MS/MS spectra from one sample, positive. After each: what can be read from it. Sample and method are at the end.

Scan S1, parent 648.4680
ion 86.0962: 5
ion 104.1068: 100
ion 132.1018: 40
ion 178.1073: 7 C7H16NO4+
ion 184.0732: 8
ion 500.3955: 4 C28H54NO6+
ion 616.4655: 20
Assignment: Ion formula probably C34H66NO10+. This spectrum alone may not be enough to confirm it. Estimated probability 0.63. Retention 1149 s.

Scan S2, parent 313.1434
ion 91.0540: 100 C7H7+
ion 149.0235: 58 C8H5O3+
ion 159.1163: 10 C12H15+
ion 175.0752: 11 C11H11O2+
ion 187.1108: 10 C13H15O+
ion 197.1318: 10 C15H17+
ion 201.0901: 9 C13H13O2+
ion 211.1109: 10 C15H15O+
ion 211.1483: 11 C16H19+
ion 229.1229: 9 C15H17O2+ (loss of C4H4O2)
ion 237.1281: 10 C17H17O+ (loss of C2H4O3)
ion 239.1440: 22
ion 239.1798: 10
ion 253.1588: 18
ion 253.1963: 15
ion 281.1546: 15
ion 295.2069: 15
ion 298.1349: 10
Assignment: [M+H]+ of C19H20O4; probably Benzyl butyl phthalate, CCCCOC(=O)c1ccccc1C(=O)OCc1ccccc1 or a near isomer. Estimated probability 0.81. Retention 1149 s.
Structure candidates for C19H20O4 [M+H]+, most likely first: Benzyl butyl phthalate, CCCCOC(=O)c1ccccc1C(=O)OCc1ccccc1 (46%); Neopentyl glycol dibenzoate, CC(C)(COC(=O)c1ccccc1)COC(=O)c1ccccc1 (4%); not listed (50%)

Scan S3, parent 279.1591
ion 149.0234: 100 C8H5O3+
ion 167.0341: 4 C8H7O4+
ion 193.0494: 4 C10H9O4+ (loss of C6H14)
Assignment: C16H23O4+; most likely C16H22O4 as [M+H]+. No structure assigned. Estimated probability 0.80. Retention 1152 s.
Structure candidates for C16H22O4 [M+H]+, most likely first: Diisobutyl phthalate, CC(C)COC(=O)c1ccccc1C(=O)OCC(C)C (10%); Dibutyl phthalate, CCCCOC(=O)c1ccccc1C(=O)OCCCC (8%); Octyl hydrogen phthalate, CCCCCCCCOC(=O)c1ccccc1C(=O)O (8%); not listed (74%)

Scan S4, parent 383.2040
ion 207.0629: 4 C9H12NaO4+
ion 225.0733: 2 C9H14NaO5+
ion 253.0680: 2 C10H14NaO6+
ion 267.1205: 18 C12H20NaO5+
ion 268.1241: 3
ion 271.0789: 2 C10H16NaO7+
ion 281.1361: 15 C13H22NaO5+
ion 282.1397: 2
ion 327.1417: 34 C14H24NaO7+ (loss of C4H8)
ion 328.1451: 6
ion 383.2043: 100 precursor
Assignment: Likely Tributyl citrate, CCCCOC(=O)CC(O)(CC(=O)OCCCC)C(=O)OCCCC (C18H32O7, [M+Na]+). Class: Carboxylic acids and derivatives. Estimated probability 0.87. Retention 1153 s.
Structure candidates for C18H32O7 [M+Na]+, most likely first: Tributyl citrate, CCCCOC(=O)CC(O)(CC(=O)OCCCC)C(=O)OCCCC (87%); tris(2-methylpropyl) 2-hydroxypropane-1,2,3-tricarboxylate, CC(C)COC(=O)CC(O)(CC(=O)OCC(C)C)C(=O)OCC(C)C (6%); not listed (7%)

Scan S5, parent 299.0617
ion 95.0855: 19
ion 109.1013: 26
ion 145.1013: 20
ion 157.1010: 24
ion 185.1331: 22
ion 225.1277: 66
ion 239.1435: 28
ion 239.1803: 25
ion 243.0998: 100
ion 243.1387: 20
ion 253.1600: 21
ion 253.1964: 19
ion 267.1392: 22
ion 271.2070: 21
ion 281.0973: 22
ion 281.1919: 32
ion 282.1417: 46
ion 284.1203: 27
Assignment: Ion formula probably C9H15O11+. Possibly formed in the source. Retention 1154 s.

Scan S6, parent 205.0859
ion 105.0704: 7 C8H9+
ion 121.1012: 7 C9H13+ (loss of C3O3)
ion 131.0853: 16 C10H11+ (loss of C2H2O3)
ion 135.0807: 12 C9H11O+ (loss of C3H2O2)
ion 145.0648: 13 C10H9O+ (loss of C2H4O2)
ion 145.1013: 33
ion 149.0231: 17 C8H5O3+ (loss of C4H8)
ion 149.0955: 12 C10H13O+ (loss of C2O2)
ion 159.0798: 17 C11H11O+ (loss of CH2O2)
ion 159.1171: 35
ion 163.0746: 12 C10H11O2+ (loss of C2H2O)
ion 163.1118: 12
ion 177.0896: 11
ion 177.1275: 16
ion 187.1115: 20
ion 190.0772: 25
ion 202.0099: 6
ion 205.0862: 100 precursor
Assignment: Composition C12H13O3+; not identified further. Possibly formed in the source. Estimated probability 0.99. Retention 1154 s.

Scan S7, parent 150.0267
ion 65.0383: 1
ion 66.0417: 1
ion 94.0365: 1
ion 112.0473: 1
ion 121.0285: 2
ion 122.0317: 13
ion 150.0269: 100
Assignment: Losses from the precursor: CO to 122.0317. No confident formula. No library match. Retention 1155 s.

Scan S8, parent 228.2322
ion 57.0694: 1 C4H9+
ion 74.0598: 1 C3H8NO+
ion 83.0852: 1 C6H11+
ion 88.0754: 6 C4H10NO+
ion 100.1119: 1 C6H14N+
ion 101.1151: 1
ion 102.0911: 4 C5H12NO+
ion 116.1066: 1 C6H14NO+
ion 210.1676: 1
ion 228.2322: 100 precursor
Assignment: [M+H]+ of C14H29NO; probably Tetradecanamide, CCCCCCCCCCCCCC(N)=O or a near isomer. Class: Fatty Acyls. Estimated probability 0.80. Retention 1158 s.
Structure candidates for C14H29NO [M+H]+, most likely first: Tetradecanamide, CCCCCCCCCCCCCC(N)=O (80%); not listed (20%)

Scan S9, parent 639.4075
ion 104.1069: 17
ion 127.0364: 22 C4H8NaO3+
ion 155.0684: 42 C6H12NaO3+
ion 171.0630: 57 C6H12NaO4+
ion 183.0988: 18 C8H16NaO3+
ion 184.0726: 19 C9H12O4+•
ion 185.0776: 23 C7H14NaO4+
ion 199.0945: 68 C8H16NaO4+
ion 215.0886: 39 C8H16NaO5+
ion 216.0962: 18
ion 232.0920: 19
ion 243.1209: 47 C10H20NaO5+
ion 271.1516: 36 C12H24NaO5+
ion 287.1459: 63 C12H24NaO6+
ion 375.2003: 47 C18H31O8+
ion 391.1975: 20
ion 513.2805: 24
ion 553.3146: 100
Assignment: Composition C33H60NaO10+; not identified further. Estimated probability 0.94. Retention 1164 s.

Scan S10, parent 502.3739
ion 57.0696: 7 C4H9+
ion 71.0854: 24 C5H11+
ion 85.1010: 23 C6H13+
ion 89.0596: 100
ion 93.0697: 6 C7H9+
ion 107.0701: 10 C4H11O3+
ion 121.0647: 93 C8H9O+
ion 133.0860: 68
ion 135.0805: 23 C9H11O+
ion 147.0805: 26 C10H11O+
ion 149.0962: 30 C10H13O+
ion 163.1118: 21 C11H15O+
ion 165.0911: 47 C10H13O2+
ion 177.1130: 7
ion 209.1183: 11
ion 236.1493: 13 C10H22NO5+
ion 247.2059: 43 C17H27O+
ion 291.2321: 41
Assignment: [M+NH4]+ of C27H48O7; a weak lead is CCCCCCCCCc1ccc(OCCOCCOCCOCCOCCOCCO)cc1 or something close to it. Estimated probability 0.51. Retention 1172 s.
Structure candidates for C27H48O7 [M+NH4]+, most likely first: CCCCCCC(C)(C)c1ccc(OCCOCCOCCOCCOCCOCCO)cc1 (21%); CCCCCCCCCc1ccc(OCCOCCOCCOCCOCCOCCO)cc1 (14%); not listed (65%)

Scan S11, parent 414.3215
ion 57.0697: 7 C4H9+
ion 71.0854: 21 C5H11+
ion 85.1010: 20 C6H13+
ion 89.0595: 48
ion 93.0701: 5 C7H9+
ion 121.0647: 100 C8H9O+
ion 133.0861: 28
ion 135.0806: 6 C9H11O+
ion 139.0760: 5 C8H11O2+
ion 147.0802: 11 C10H11O+
ion 149.0961: 9 C10H13O+
ion 165.0911: 56 C10H13O2+
ion 183.1020: 5 C10H15O3+
ion 209.1168: 8 C12H17O3+
ion 247.2072: 9
ion 271.1542: 13 C14H23O5+
ion 291.2325: 9
Assignment: [M+NH4]+ of C23H40O5; a weak lead is nonoxynol 4, CCCCCCCCCc1ccc(OCCOCCOCCOCCO)cc1 or something close to it. Estimated probability 0.51. Retention 1173 s.
Structure candidates for C23H40O5 [M+NH4]+, most likely first: CCCCCCC(C)(C)c1ccc(OCCOCCOCCOCCO)cc1 (30%); nonoxynol 4, CCCCCCCCCc1ccc(OCCOCCOCCOCCO)cc1 (15%); not listed (55%)

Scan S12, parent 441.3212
ion 57.0697: 5 C4H9+
ion 71.0854: 21 C5H11+
ion 85.1010: 15 C6H13+
ion 89.0596: 68
ion 93.0696: 8 C7H9+
ion 107.0490: 4 C7H7O+
ion 107.0701: 6 C4H11O3+
ion 119.0490: 6 C8H7O+
ion 121.0648: 100 C8H9O+
ion 133.0860: 26
ion 135.0805: 25 C9H11O+
ion 147.0806: 21 C10H11O+
ion 149.0237: 4 C8H5O3+
ion 149.0962: 23 C10H13O+
ion 163.1121: 14 C11H15O+
ion 165.0911: 25 C10H13O2+
ion 247.2060: 15 C17H27O+
ion 291.2321: 9 C19H31O2+
Assignment: [M+H]+ of C25H44O6; a weak lead is CCCCCCCCCc1ccc(OCCOCCOCCOCCOCCO)cc1 or something close to it. Estimated probability 0.52. Retention 1174 s.
Structure candidates for C25H44O6 [M+H]+, most likely first: CCCCCCCCCc1ccc(OCCOCCOCCOCCOCCO)cc1 (28%); CCCCCCC(C)(C)c1ccc(OCCOCCOCCOCCOCCO)cc1 (14%); not listed (58%)

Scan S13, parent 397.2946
ion 57.0697: 6 C4H9+
ion 71.0854: 19 C5H11+
ion 85.1010: 17 C6H13+
ion 89.0595: 43
ion 93.0697: 9 C7H9+
ion 107.0702: 4 C4H11O3+
ion 121.0648: 100 C8H9O+
ion 133.0860: 16
ion 135.0805: 10 C9H11O+
ion 147.0806: 14 C10H11O+
ion 149.0962: 13 C10H13O+
ion 163.1119: 6 C11H15O+
ion 165.0911: 33 C10H13O2+
ion 247.2064: 12 C17H27O+
Assignment: [M+H]+ of C23H40O5; a weak lead is nonoxynol 4, CCCCCCCCCc1ccc(OCCOCCOCCOCCO)cc1 or something close to it. Estimated probability 0.51. Retention 1175 s.
Structure candidates for C23H40O5 [M+H]+, most likely first: CCCCCCC(C)(C)c1ccc(OCCOCCOCCOCCO)cc1 (17%); nonoxynol 4, CCCCCCCCCc1ccc(OCCOCCOCCOCCO)cc1 (15%); not listed (68%)

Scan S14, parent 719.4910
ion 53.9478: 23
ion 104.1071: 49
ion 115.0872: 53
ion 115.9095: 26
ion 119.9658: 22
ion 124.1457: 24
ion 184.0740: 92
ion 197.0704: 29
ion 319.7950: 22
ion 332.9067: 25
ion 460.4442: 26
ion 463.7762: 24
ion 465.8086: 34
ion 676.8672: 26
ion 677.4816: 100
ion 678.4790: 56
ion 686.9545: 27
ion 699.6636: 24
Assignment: Losses from the precursor: C2H2O to 677.4816. Fragments with one fitting formula: 104.1071 C5H14NO+. No confident formula. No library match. Retention 1176 s.

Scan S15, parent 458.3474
ion 71.0854: 15 C5H11+
ion 85.1010: 12 C6H13+
ion 89.0596: 66
ion 93.0696: 8 C7H9+
ion 107.0700: 8 C4H11O3+
ion 121.0648: 100 C8H9O+
ion 133.0860: 41
ion 135.0807: 18 C9H11O+
ion 139.0751: 5 C8H11O2+
ion 147.0806: 17 C10H11O+
ion 149.0964: 26 C10H13O+
ion 163.1117: 6 C11H15O+
ion 165.0912: 54 C10H13O2+
ion 209.1171: 10 C12H17O3+
ion 291.2323: 12
ion 315.1808: 6 C16H27O6+
ion 399.3135: 5
Assignment: [M+NH4]+ of C25H44O6; a weak lead is CCCCCCCCCc1ccc(OCCOCCOCCOCCOCCO)cc1 or something close to it. Estimated probability 0.51. Retention 1179 s.
Structure candidates for C25H44O6 [M+NH4]+, most likely first: CCCCCCCCCc1ccc(OCCOCCOCCOCCOCCO)cc1 (17%); CCCCCCC(C)(C)c1ccc(OCCOCCOCCOCCOCCO)cc1 (13%); not listed (70%)

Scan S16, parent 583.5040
ion 70.0649: 28 C4H8N+
ion 115.0865: 100 C5H11N2O+
ion 116.0705: 13 C5H10NO2+
ion 116.0897: 5
ion 133.0971: 5 C5H13N2O2+
ion 319.2744: 8 C20H35N2O+
ion 337.2852: 10 C20H37N2O2+
ion 338.2672: 12
ion 355.2953: 5 C20H39N2O3+
Assignment: C34H67N2O5+; most likely C34H66N2O5 as [M+H]+. No structure assigned. Estimated probability 0.98. Retention 1183 s.
Structure candidates for C34H66N2O5 [M+H]+, most likely first: CCCCCCCCCCCCCC(=O)OC(CCCCCCCCCCCC)CC(=O)NC(CCCN)C(=O)O (in silico) (8%); 5-amino-2-(8-tridecanoyloxyhexadecanoylamino)pentanoic acid, CCCCCCCCCCCCC(=O)OC(CCCCCCCC)CCCCCCC(=O)NC(CCCN)C(=O)O (4%); 5-amino-2-(9-dodecanoyloxyheptadecanoylamino)pentanoic acid, CCCCCCCCCCCC(=O)OC(CCCCCCCC)CCCCCCCC(=O)NC(CCCN)C(=O)O (4%); not listed (84%)

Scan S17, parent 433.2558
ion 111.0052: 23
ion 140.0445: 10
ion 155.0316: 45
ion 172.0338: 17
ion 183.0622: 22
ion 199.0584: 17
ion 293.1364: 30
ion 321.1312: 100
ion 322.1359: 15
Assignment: Candidate ion formulas, none certain: C23H38NaO6+ (83% of fragment height). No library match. Retention 1191 s.

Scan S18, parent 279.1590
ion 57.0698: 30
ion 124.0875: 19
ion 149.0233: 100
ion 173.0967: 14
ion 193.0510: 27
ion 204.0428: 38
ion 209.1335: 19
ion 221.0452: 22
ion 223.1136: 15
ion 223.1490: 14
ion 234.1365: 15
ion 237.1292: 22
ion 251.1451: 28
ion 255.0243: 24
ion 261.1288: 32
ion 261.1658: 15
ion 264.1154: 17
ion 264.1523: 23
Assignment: C16H23O4+; most likely C16H22O4 as [M+H]+. No structure assigned. Retention 1196 s.

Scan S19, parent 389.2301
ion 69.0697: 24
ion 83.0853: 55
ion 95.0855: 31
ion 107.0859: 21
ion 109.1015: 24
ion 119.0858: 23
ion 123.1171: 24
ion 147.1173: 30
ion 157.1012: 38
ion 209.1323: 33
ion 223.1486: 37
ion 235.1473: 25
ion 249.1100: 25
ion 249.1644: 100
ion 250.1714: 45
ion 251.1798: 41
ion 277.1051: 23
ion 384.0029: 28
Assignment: Fragments with one fitting formula: 157.1012 C12H13+, 123.1171 C9H15+, 119.0858 C9H11+, 109.1015 C8H13+, 107.0859 C8H11+, 95.0855 C7H11+, 83.0853 C6H11+, 69.0697 C5H9+. No confident formula. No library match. Retention 1197 s.

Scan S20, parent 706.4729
ion 59.0490: 13 C3H7O+
ion 71.0852: 9 C5H11+
ion 85.1006: 7 C6H13+
ion 87.0437: 8 C4H7O2+
ion 117.0545: 100 C5H9O3+
ion 121.0647: 7 C8H9O+
ion 147.0798: 9 C10H11O+
ion 149.0955: 6 C10H13O+
ion 163.1105: 6
ion 184.0736: 25 C9H12O4+•
ion 247.2048: 27 C17H27O+
ion 291.2325: 13 C19H31O2+
Assignment: [M+NH4]+ of C36H64O12; best candidate, uncertain: CCCCCCCCCc1ccc(OCCOCCOCCOCCOCCOCCOCCOCCOCCOCC(=O)OC)cc1. Estimated probability 0.62. Retention 1206 s.
Structure candidates for C36H64O12 [M+NH4]+, most likely first: CCCCCCCCCc1ccc(OCCOCCOCCOCCOCCOCCOCCOCCOCCOCC(=O)OC)cc1 (62%); CCCCCCCCCc1ccc(OCCOCCOCCOCCOCCOCCOCCOCCOCCOCCC(=O)O)cc1 (6%); not listed (32%)

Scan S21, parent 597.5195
ion 70.0649: 29 C4H8N+
ion 115.0864: 100 C5H11N2O+
ion 116.0704: 14 C5H10NO2+
ion 116.0896: 4
ion 133.0970: 5 C5H13N2O2+
ion 319.2739: 4 C20H35N2O+
ion 337.2849: 4 C20H37N2O2+
ion 338.2673: 6
ion 351.3008: 5 C21H39N2O2+
ion 352.2831: 8
Assignment: C35H69N2O5+; most likely C35H68N2O5 as [M+H]+. No structure assigned. Estimated probability 0.99. Retention 1207 s.
Structure candidates for C35H68N2O5 [M+H]+, most likely first: CCCCCCCCCCCCC(CC(=O)NC(CCCN)C(=O)O)OC(=O)CCCCCCCCCCCC(C)C (in silico) (10%); CC(C)CCCCCCCCCCCC(=O)OC(CCCCCCCCCC(C)C)CC(=O)NC(CCCN)C(=O)O (in silico) (5%); CCCCCCCCCCCCCCC(=O)OC(CCCCCCC)CCCCCCC(=O)NC(CCCN)C(=O)O (3%); 5-amino-2-(9-undecanoyloxynonadecanoylamino)pentanoic acid, CCCCCCCCCCC(=O)OC(CCCCCCCCCC)CCCCCCCC(=O)NC(CCCN)C(=O)O (3%); not listed (79%)

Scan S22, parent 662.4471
ion 59.0490: 9 C3H7O+
ion 71.0854: 10 C5H11+
ion 85.1010: 8 C6H13+
ion 87.0438: 6 C4H7O2+
ion 117.0546: 100 C5H9O3+
ion 121.0647: 9 C8H9O+
ion 147.0803: 7 C10H11O+
ion 161.0812: 5 C7H13O4+
ion 165.0905: 5 C10H13O2+
ion 247.2057: 27 C17H27O+
ion 291.2318: 11 C19H31O2+
Assignment: [M+NH4]+ of C34H60O11; a weak lead is CCCCCCCCCc1ccc(OCCOCCOCCOCCOCCOCCOCCOCCOCC(=O)OC)cc1 or something close to it. Estimated probability 0.53. Retention 1207 s.
Structure candidates for C34H60O11 [M+NH4]+, most likely first: CCCCCCCCCc1ccc(OCCOCCOCCOCCOCCOCCOCCOCCOCC(=O)OC)cc1 (40%); CCCCCCCCCc1ccc(OCCOCCOCCOCCOCCOCCOCCOCCOCCC(=O)O)cc1 (5%); CCC(C)(C)CC(C)(C)c1ccc(OCCOCCOCCOCCOCCOCCOCCOCCOCC(=O)OC)cc1 (in silico) (3%); not listed (52%)

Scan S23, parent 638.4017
ion 71.0853: 12 C5H11+
ion 81.0696: 15 C6H9+
ion 83.0853: 16 C6H11+
ion 85.1010: 13 C6H13+
ion 95.0853: 17 C7H11+
ion 97.1010: 43 C7H13+
ion 107.0853: 20 C8H11+
ion 109.1010: 16 C8H13+
ion 125.0960: 100 C8H13O+
ion 135.0806: 21 C9H11O+
ion 153.0909: 26 C9H13O2+
ion 157.1226: 14 C9H17O2+
ion 203.1278: 65 C10H19O4+
ion 228.1592: 13 C12H22NO3+
ion 239.2369: 8 C16H31O+
ion 259.1540: 11 C13H23O5+
ion 313.2739: 15 C19H37O3+
ion 497.3841: 37 C29H53O6+
Assignment: A weak lead: PE 26:1;O2, C31H60NO10P, [M+H]+. Estimated probability 0.92. Retention 1209 s.

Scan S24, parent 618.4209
ion 59.0490: 9 C3H7O+
ion 71.0854: 9 C5H11+
ion 85.1011: 7 C6H13+
ion 87.0440: 6 C4H7O2+
ion 117.0546: 100 C5H9O3+
ion 121.0648: 10 C8H9O+
ion 147.0806: 7 C10H11O+
ion 161.0811: 5 C7H13O4+
ion 165.0913: 5 C10H13O2+
ion 247.2059: 26 C17H27O+
ion 291.2323: 12 C19H31O2+
Assignment: [M+NH4]+ of C32H56O10; a weak lead is CCCCCCCCCc1ccc(OCCOCCOCCOCCOCCOCCOCCOCC(=O)OC)cc1 or something close to it. Estimated probability 0.53. Retention 1210 s.
Structure candidates for C32H56O10 [M+NH4]+, most likely first: CCCCCCCCCc1ccc(OCCOCCOCCOCCOCCOCCOCCOCC(=O)OC)cc1 (35%); CCCCCCCCCc1ccc(OCCOCCOCCOCCOCCOCCOCCOCCC(=O)O)cc1 (7%); not listed (58%)

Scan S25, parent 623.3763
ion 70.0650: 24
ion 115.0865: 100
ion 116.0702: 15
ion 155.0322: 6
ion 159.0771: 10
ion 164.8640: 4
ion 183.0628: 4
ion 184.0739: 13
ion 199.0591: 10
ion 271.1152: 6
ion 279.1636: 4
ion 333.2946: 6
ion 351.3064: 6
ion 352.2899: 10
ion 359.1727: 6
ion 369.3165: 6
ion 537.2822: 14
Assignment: Fragments with one fitting formula: 116.0702 C5H10NO2+, 115.0865 C5H11N2O+, 70.0650 C4H8N+. No confident formula. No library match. Retention 1211 s.

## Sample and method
Source given for the study: environmental samples
Mass spectrometer: Q Exactive
Preparation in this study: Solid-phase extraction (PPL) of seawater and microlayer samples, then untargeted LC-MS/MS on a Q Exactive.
Material: total organic matter
Setting: seaspray mesocosm
Extract: solid-phase extraction (PPL)
Dataset: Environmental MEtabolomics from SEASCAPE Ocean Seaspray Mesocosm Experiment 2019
